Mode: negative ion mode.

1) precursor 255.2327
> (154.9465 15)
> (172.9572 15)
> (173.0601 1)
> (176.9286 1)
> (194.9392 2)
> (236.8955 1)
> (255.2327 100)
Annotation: Likely formula C16H32O2 ([M-H]-, ion C16H31O2-). RT 51 s. CE 30.

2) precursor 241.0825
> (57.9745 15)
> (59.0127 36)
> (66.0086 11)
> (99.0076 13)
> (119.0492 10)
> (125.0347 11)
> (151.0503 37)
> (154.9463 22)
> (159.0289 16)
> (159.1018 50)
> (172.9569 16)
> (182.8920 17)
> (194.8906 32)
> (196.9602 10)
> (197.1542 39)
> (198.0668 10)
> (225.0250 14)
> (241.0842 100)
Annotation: The ion is C10H13N2O5-. RT 52 s. CE 30.

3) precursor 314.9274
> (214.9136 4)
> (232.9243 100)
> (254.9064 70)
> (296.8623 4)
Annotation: Likely inorganic or metal-containing ion. RT 44 s. CE 30.

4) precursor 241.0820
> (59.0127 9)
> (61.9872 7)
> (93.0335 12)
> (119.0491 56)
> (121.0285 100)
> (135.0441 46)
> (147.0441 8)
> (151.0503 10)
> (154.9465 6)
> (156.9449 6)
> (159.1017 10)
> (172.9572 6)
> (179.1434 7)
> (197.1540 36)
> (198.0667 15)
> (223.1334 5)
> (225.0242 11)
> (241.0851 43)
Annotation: Ranked ion formulas (unconfirmed): C10H13N2O5- (53% of fragment height). Top candidate: [M-H]- of C10H14N2O5. Under C10H13N2O5-: assigned ions: 151.0503 C7H7N2O2-, 147.0441 C9H7O2-, 135.0441 C8H7O2-, 121.0285 C7H5O2-, 119.0491 C8H7O-, 93.0335 C6H5O-, 59.0127 C2H3O2-. The spectrum may be mixed. RT 45 s. CE 30.

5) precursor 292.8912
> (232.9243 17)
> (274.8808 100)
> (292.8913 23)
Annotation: Likely inorganic or metal-containing ion. This scan alone may not settle the call. RT 51 s. CE 30.

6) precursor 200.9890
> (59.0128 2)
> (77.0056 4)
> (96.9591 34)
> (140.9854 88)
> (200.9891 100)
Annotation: Likely inorganic or metal-containing ion. RT 46 s. CE 30.

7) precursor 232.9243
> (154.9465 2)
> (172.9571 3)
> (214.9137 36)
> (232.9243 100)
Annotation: Likely inorganic or metal-containing ion. RT 45 s. CE 30.

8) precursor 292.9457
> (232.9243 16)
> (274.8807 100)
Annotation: Likely inorganic or metal-containing ion. The spectrum may be mixed. RT 45 s. CE 30.

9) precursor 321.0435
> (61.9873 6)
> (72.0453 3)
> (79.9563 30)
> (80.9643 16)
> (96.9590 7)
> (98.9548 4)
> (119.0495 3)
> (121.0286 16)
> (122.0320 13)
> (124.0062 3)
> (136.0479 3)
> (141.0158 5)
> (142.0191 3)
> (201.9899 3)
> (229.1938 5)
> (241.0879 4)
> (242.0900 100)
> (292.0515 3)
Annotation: Likely formula C15H14O6S ([M-H]-, ion C15H13O6S-). Much of the strong signal is not assigned to this ion. RT 49 s. CE 30.

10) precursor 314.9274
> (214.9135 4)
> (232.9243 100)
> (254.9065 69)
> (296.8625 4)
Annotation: Likely inorganic or metal-containing ion. RT 52 s. CE 30.

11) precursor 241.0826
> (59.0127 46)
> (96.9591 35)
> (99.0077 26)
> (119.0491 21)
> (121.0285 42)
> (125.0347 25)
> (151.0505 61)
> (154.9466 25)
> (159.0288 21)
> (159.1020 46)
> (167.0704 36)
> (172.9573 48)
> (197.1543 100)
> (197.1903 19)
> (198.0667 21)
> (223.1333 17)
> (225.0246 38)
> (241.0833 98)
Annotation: Tentative composition C10H13N2O5-. RT 49 s. CE 30.

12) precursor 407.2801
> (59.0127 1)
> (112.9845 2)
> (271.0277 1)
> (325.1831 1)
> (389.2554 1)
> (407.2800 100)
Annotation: Tentative composition C24H39O5-. RT 47 s. CE 30.

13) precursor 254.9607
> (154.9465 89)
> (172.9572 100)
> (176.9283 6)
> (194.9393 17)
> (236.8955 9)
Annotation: Likely inorganic or metal-containing ion. The spectrum may be mixed. RT 50 s. CE 30.

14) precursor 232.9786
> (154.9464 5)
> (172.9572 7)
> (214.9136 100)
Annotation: Likely inorganic or metal-containing ion. The spectrum may be mixed. RT 45 s. CE 30.

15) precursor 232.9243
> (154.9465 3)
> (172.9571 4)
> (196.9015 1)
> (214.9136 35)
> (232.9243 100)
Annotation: Likely inorganic or metal-containing ion. RT 48 s. CE 30.

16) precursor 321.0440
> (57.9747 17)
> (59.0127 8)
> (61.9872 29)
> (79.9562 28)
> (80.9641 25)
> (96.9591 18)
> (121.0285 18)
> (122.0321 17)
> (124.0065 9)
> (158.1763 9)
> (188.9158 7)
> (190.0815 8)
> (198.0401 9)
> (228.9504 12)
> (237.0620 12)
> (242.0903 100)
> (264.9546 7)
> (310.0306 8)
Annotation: Tentative composition C15H13O6S-. This scan alone may not settle the call. Much of the strong signal is not assigned to this ion. RT 53 s. CE 30.

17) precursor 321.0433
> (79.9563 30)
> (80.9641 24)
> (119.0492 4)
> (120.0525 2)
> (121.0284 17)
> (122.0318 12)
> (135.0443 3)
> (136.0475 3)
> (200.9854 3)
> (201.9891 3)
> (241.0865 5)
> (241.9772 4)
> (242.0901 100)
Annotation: Likely formula C15H14O6S ([M-H]-, ion C15H13O6S-). Much of the strong signal is not assigned to this ion. RT 46 s. CE 30.

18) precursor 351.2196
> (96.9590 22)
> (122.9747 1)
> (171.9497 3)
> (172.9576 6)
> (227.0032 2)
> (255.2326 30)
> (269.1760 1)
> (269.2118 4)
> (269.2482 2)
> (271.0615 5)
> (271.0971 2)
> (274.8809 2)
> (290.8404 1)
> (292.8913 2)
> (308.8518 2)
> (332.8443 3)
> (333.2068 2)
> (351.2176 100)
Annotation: Ranked ion formulas (unconfirmed): C17H35O5S- (56% of fragment height). Under C17H35O5S-: fragment formulas: 333.2068 C17H33O4S-, 269.2482 C17H33O2-, 269.2118 C16H29O3-, 269.1760 C15H25O4-, 255.2326 C16H31O2-, 122.9747 C2H3O4S-, 96.9590 HO4S-. RT 48 s. CE 30.

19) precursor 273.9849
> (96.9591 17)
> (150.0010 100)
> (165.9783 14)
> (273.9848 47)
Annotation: Tentative composition C9H8NO5S2-. RT 46 s. CE 30.
Annotated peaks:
- 96.9591 = HO4S-
- 150.0010 = C7H4NOS-
- 273.9848 = C9H8NO5S2- (precursor)

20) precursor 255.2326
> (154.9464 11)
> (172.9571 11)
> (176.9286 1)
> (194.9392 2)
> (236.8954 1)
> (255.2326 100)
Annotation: Likely formula C16H32O2 ([M-H]-, ion C16H31O2-). RT 47 s. CE 30.

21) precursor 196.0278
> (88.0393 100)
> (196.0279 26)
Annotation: Tentative composition C5H10NO5S-. RT 51 s. CE 30.
Possible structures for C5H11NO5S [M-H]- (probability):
- 0.47 Tauropine, CC(NCCS(=O)(=O)O)C(=O)O
- 0.53 other
Annotated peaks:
- 88.0393 = C3H6NO2-
- 196.0279 = C5H10NO5S- (precursor)

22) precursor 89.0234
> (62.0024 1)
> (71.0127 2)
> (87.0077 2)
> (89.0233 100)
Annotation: Likely formula C3H6O3 ([M-H]-, ion C3H5O3-). RT 53 s. CE 30.

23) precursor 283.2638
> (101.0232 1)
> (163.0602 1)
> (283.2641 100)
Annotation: Tentative composition C18H35O2-. RT 44 s. CE 30.

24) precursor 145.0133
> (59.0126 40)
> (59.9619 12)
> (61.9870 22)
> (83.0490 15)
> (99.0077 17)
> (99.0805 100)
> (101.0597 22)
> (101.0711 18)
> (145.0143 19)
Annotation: Tentative composition C5H5O5-. This scan alone may not settle the call. The spectrum may be mixed. RT 50 s. CE 30.

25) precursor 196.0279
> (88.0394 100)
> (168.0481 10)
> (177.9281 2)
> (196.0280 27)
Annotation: Tentative composition C5H10NO5S-. RT 48 s. CE 30.
Possible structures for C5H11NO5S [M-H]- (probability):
- 0.47 Tauropine, CC(NCCS(=O)(=O)O)C(=O)O
- 0.53 other
Annotated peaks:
- 88.0394 = C3H6NO2-
- 196.0280 = C5H10NO5S- (precursor)

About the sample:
Sample origin: Mus musculus
Instrument: Thermo Q Exactive HF-X Orbitrap
Preparation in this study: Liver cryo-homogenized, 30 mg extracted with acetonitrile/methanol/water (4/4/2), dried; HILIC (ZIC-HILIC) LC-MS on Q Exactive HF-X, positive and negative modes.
Extract: acetonitrile/methanol/water 4/4/2
Treatment: fed (control)
Method: HILIC negative mode
Genotype: wild type
Material: Liver
Data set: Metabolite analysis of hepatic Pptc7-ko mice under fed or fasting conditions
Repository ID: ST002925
